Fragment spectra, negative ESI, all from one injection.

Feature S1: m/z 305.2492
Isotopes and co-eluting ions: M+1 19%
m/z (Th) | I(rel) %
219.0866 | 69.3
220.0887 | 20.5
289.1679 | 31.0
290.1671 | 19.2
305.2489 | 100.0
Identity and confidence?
Tentative composition C20H33O2-. A better scan would help confirm this. RT 531 s.

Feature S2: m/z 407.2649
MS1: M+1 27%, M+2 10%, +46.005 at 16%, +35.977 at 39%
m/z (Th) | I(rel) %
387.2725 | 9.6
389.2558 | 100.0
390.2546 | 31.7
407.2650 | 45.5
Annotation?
Ion formula C20H39O8-; adduct and structure open. A better scan would help confirm this. Estimated probability 0.91. RT 542 s.
Assigned peaks: m/z 407.2650 C20H39O8- (precursor); m/z 389.2558 C20H37O7-

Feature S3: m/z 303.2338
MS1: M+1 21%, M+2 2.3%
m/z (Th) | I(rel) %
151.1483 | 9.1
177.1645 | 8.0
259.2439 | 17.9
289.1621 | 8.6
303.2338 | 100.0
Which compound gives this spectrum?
C20H31O2-; most likely C20H32O2 as [M-H]-. No structure assigned. Estimated probability 0.77. RT 507 s.
Assigned peaks: m/z 303.2338 C20H31O2- (precursor); m/z 259.2439 C19H31-; m/z 177.1645 C13H21-

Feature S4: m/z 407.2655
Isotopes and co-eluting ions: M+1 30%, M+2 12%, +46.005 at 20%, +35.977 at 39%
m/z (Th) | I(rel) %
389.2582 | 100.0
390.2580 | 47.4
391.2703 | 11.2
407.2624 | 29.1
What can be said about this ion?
Ion formula C20H39O8-; adduct and structure open. A better scan would help confirm this. RT 548 s.

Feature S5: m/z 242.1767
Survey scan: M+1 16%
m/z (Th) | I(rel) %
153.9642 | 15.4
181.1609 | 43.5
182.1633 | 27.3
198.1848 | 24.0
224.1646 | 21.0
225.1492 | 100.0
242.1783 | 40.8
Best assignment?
Ion formula C13H24NO3-; adduct and structure open. A better scan would help confirm this. RT 581 s.

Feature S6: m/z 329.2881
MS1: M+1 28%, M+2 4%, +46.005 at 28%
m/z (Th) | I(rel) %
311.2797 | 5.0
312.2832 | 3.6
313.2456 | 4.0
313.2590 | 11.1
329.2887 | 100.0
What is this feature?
Tentative composition C20H41OS-. A better scan would help confirm this. RT 543 s.

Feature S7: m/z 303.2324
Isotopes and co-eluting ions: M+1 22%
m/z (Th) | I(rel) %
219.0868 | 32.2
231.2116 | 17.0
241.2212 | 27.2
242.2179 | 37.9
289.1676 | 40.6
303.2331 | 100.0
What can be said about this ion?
Tentative composition C20H31O2-. Much of the strong signal is not assigned to this ion. RT 509 s.

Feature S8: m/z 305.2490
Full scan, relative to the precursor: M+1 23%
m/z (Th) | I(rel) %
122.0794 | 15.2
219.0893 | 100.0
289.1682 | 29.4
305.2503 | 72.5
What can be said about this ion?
Tentative composition C20H33O2-. A better scan would help confirm this. Much of the strong signal is not assigned to this ion. RT 532 s.

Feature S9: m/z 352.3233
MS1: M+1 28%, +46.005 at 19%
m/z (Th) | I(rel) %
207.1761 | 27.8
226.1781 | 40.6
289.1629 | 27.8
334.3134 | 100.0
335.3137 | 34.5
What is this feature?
Ion formula C22H42NO2-; adduct and structure open. A better scan would help confirm this. RT 528 s.

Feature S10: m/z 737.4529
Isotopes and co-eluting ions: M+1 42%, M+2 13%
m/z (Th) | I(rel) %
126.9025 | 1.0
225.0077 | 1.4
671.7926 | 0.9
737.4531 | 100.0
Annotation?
Tentatively the lipid SQDG 28:0 (C37H70O12S, [M-H]-). RT 553 s.

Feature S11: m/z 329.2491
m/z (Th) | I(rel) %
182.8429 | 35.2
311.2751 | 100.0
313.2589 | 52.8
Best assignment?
Tentative composition C22H33O2-. The spectrum may be mixed. RT 520 s.

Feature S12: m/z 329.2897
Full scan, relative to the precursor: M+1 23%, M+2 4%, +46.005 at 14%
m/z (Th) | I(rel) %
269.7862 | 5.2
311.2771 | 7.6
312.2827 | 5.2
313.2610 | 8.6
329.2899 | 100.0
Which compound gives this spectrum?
Tentative composition C20H41OS-. A better scan would help confirm this. RT 513 s.

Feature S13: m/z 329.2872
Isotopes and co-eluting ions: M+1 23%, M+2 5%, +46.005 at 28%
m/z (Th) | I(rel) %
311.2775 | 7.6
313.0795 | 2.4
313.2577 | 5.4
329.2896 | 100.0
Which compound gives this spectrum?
Tentative composition C20H41OS-. A better scan would help confirm this. Estimated probability 0.79. RT 538 s.
Assigned peaks: m/z 329.2896 C20H41OS- (precursor); m/z 313.2577 C19H37OS-; m/z 311.2775 C20H39S-

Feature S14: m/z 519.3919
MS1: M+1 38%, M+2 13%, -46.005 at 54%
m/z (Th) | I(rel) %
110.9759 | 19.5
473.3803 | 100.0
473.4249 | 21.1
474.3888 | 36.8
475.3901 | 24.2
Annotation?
Ion formula C28H55O8-; adduct and structure open. A better scan would help confirm this. RT 570 s.

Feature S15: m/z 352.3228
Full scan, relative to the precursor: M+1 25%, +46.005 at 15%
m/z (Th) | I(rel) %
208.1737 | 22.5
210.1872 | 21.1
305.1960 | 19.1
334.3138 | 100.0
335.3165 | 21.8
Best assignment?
Ion formula C22H42NO2-; adduct and structure open. A better scan would help confirm this. RT 527 s.

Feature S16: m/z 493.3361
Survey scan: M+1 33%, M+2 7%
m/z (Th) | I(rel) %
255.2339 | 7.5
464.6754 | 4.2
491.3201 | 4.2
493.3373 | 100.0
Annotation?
Tentative composition C29H49O4S-. RT 541 s.

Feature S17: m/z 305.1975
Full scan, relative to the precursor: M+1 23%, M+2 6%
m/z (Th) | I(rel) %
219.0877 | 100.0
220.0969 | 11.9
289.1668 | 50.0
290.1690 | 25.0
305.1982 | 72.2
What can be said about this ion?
Tentative composition C15H29O6-. A better scan would help confirm this. Estimated probability 0.79. RT 515 s.
Assigned peaks: m/z 305.1982 C15H29O6- (precursor); m/z 289.1668 C14H25O6-; m/z 219.0877 C9H15O6-

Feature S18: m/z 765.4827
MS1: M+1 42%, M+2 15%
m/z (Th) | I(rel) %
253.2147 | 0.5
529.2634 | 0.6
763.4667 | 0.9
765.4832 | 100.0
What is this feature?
Ion formula C39H73O12S-; adduct and structure open. A better scan would help confirm this. RT 578 s.

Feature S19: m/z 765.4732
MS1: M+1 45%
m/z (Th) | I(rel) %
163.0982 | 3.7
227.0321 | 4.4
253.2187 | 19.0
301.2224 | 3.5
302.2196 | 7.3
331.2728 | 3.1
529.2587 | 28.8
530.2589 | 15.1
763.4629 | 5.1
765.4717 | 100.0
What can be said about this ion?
Tentative composition C42H70O10P-. RT 570 s.

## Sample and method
Organism: Asparagopsis taxiformis
Instrument: Bruker timsTOF
Preparation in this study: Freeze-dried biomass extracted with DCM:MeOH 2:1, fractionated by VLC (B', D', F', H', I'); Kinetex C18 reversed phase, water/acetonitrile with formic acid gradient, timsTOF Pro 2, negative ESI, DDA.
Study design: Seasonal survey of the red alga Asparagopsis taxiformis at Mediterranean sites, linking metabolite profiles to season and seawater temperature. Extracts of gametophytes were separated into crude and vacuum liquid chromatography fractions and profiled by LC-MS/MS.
This injection: sampling year: 2023; time: Winter; material: gametophyte thalli
Title: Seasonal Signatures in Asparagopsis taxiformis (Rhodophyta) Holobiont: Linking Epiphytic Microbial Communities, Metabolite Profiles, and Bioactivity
